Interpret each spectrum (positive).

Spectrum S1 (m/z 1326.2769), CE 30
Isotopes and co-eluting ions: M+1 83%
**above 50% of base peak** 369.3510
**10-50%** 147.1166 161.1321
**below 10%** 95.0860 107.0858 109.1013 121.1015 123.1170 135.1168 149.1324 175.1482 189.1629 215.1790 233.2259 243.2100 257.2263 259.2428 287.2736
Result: Fragments with one fitting formula: 149.1324 C11H17+, 135.1168 C10H15+, 109.1013 C8H13+, 95.0860 C7H11+. Observed at 1048 s.

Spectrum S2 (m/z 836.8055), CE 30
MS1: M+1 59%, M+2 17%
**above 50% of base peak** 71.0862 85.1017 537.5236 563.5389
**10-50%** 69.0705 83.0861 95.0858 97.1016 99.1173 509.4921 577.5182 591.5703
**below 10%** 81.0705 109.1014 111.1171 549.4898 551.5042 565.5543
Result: The ion is C53H106NO5+. Observed at 1049 s.

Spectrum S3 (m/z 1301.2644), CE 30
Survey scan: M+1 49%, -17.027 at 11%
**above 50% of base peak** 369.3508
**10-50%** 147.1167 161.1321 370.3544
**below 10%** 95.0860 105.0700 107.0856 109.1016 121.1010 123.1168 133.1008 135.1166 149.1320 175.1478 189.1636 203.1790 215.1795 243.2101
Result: Fragments with one fitting formula: 109.1016 C8H13+, 95.0860 C7H11+. Observed at 1049 s.

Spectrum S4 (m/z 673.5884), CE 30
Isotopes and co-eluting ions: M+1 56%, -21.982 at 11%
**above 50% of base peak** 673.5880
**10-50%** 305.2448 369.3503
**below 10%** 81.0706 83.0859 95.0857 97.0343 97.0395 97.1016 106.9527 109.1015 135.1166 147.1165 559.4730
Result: Best ion formula, uncertain: C45H78NaO2+. Observed at 1050 s.

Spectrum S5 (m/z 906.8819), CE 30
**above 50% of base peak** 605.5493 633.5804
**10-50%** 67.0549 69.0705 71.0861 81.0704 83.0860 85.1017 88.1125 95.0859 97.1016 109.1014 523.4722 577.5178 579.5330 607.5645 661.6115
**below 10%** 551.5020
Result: Fragments with one fitting formula: 109.1014 C8H13+, 97.1016 C7H13+, 95.0859 C7H11+, 88.1125 C5H14N+, 85.1017 C6H13+, 83.0860 C6H11+, 81.0704 C6H9+, 71.0861 C5H11+. The spectrum may be mixed. Observed at 1051 s.

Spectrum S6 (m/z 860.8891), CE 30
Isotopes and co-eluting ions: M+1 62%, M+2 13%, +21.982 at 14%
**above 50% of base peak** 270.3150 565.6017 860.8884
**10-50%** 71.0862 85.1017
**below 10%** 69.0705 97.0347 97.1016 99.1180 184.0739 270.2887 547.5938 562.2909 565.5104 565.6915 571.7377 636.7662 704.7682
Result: Fragments with one fitting formula: 85.1017 C6H13+, 71.0862 C5H11+. Observed at 1051 s.

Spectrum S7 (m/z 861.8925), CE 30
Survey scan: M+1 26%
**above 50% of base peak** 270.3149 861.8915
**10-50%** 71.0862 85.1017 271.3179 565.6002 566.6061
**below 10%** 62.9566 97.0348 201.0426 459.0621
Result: Fragments with one fitting formula: 85.1017 C6H13+, 71.0862 C5H11+. Observed at 1053 s.

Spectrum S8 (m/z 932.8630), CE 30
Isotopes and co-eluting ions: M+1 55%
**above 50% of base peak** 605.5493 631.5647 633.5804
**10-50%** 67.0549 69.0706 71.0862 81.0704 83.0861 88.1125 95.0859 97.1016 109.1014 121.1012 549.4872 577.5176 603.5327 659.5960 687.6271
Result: The ion is C59H114NO6+. Observed at 1053 s.

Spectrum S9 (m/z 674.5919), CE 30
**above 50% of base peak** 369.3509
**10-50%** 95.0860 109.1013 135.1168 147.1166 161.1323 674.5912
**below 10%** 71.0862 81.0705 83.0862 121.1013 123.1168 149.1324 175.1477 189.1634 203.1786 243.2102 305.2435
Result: Probably CE 18:1, C45H78O2, as [M+Na]+. The selected precursor is its M+1 isotope peak. Estimated probability 0.76. The spectrum may be mixed. Observed at 1054 s.

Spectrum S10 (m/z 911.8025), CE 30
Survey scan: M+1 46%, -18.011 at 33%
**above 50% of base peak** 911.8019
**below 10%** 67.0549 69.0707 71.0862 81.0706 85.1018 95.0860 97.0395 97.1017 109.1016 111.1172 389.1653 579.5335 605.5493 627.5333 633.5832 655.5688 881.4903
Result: Likely formula C57H108O6 ([M+Na]+, ion C57H108NaO6+). Estimated probability 0.77. Observed at 1054 s.
Assigned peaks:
- m/z 911.8019 C57H108NaO6+ precursor
- m/z 633.5832 C41H77O4+
- m/z 627.5333 C39H72NaO4+
- m/z 605.5493 C37H74NaO4+
- m/z 579.5335 C35H72NaO4+
- m/z 111.1172 C8H15+
- m/z 109.1016 C8H13+
- m/z 97.1017 C7H13+
- m/z 95.0860 C7H11+
- m/z 85.1018 C6H13+
- m/z 81.0706 C6H9+
- m/z 71.0862 C5H11+
- m/z 69.0707 C5H9+
- m/z 67.0549 C5H7+

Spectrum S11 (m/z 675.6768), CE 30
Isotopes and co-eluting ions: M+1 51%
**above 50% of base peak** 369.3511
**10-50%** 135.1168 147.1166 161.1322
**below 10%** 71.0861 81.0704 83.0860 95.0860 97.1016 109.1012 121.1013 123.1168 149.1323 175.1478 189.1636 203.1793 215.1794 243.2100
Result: Fragments with one fitting formula: 135.1168 C10H15+, 123.1168 C9H15+, 121.1013 C9H13+, 109.1012 C8H13+, 95.0860 C7H11+, 83.0860 C6H11+, 81.0704 C6H9+. Observed at 1054 s.

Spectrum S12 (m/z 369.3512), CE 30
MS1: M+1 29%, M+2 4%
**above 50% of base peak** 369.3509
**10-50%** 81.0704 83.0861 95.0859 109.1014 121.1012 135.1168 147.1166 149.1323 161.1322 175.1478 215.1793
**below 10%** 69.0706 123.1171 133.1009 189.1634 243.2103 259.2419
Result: Tentatively 5-beta-cholestan-3-beta,6-beta-diol, CC(C)CCCC(C)C1CCC2C3CC(O)C4CC(O)CCC4(C)C3CCC12C or a related isomer (C27H48O2, [M+H-2H2O]+). Estimated probability 0.68. Observed at 1055 s.
Possible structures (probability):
- 0.30 Cholesterol, CC(C)CCCC(C)C1CCC2C3CC=C4CC(O)CCC4(C)C3CCC12C as [M+H-H2O]+
- 0.05 5-beta-cholestan-3-beta,6-beta-diol, CC(C)CCCC(C)C1CCC2C3CC(O)C4CC(O)CCC4(C)C3CCC12C as [M+H-2H2O]+
- 0.65 something else
Assigned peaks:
- m/z 369.3509 C27H45+ precursor
- m/z 259.2419 C19H31+
- m/z 215.1793 C16H23+
- m/z 189.1634 C14H21+
- m/z 175.1478 C13H19+
- m/z 161.1322 C12H17+
- m/z 149.1323 C11H17+
- m/z 147.1166 C11H15+
- m/z 135.1168 C10H15+
- m/z 133.1009 C10H13+
- m/z 123.1171 C9H15+
- m/z 121.1012 C9H13+
- m/z 109.1014 C8H13+
- m/z 95.0859 C7H11+
- m/z 83.0861 C6H11+
- m/z 81.0704 C6H9+
- m/z 69.0706 C5H9+

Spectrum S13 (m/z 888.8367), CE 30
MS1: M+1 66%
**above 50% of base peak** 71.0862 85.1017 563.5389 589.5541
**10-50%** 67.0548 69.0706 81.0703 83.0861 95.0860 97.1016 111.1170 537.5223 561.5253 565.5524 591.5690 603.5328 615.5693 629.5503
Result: The ion is C57H110NO5+. Estimated probability 0.98. Observed at 1056 s.
Assigned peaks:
- m/z 561.5253 C37H69O3+
- m/z 111.1170 C8H15+
- m/z 97.1016 C7H13+
- m/z 95.0860 C7H11+
- m/z 85.1017 C6H13+
- m/z 83.0861 C6H11+
- m/z 81.0703 C6H9+
- m/z 71.0862 C5H11+
- m/z 69.0706 C5H9+
- m/z 67.0548 C5H7+

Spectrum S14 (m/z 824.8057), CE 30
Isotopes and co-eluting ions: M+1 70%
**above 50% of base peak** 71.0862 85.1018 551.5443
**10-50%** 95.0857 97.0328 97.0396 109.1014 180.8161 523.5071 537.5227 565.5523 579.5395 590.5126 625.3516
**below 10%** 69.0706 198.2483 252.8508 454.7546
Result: Fragments with one fitting formula: 109.1014 C8H13+, 97.0396 C4H5N2O+, 95.0857 C7H11+, 85.1018 C6H13+. Observed at 1057 s.

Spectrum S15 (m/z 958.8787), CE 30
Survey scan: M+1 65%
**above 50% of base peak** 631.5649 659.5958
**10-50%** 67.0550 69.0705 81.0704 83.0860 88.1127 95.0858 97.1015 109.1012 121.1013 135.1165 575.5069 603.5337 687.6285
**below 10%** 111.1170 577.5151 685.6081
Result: The ion is C61H116NO6+. Observed at 1057 s.

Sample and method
Organism: Mus musculus
Mass spectrometer: Thermo Q Exactive Plus Orbitrap
Time: 48 hours after transfection
Method: positive ionization, reversed phase lipidomics
Material: Neuro2A cells
Strain: N2A Piezo1 knockout cell line
Sample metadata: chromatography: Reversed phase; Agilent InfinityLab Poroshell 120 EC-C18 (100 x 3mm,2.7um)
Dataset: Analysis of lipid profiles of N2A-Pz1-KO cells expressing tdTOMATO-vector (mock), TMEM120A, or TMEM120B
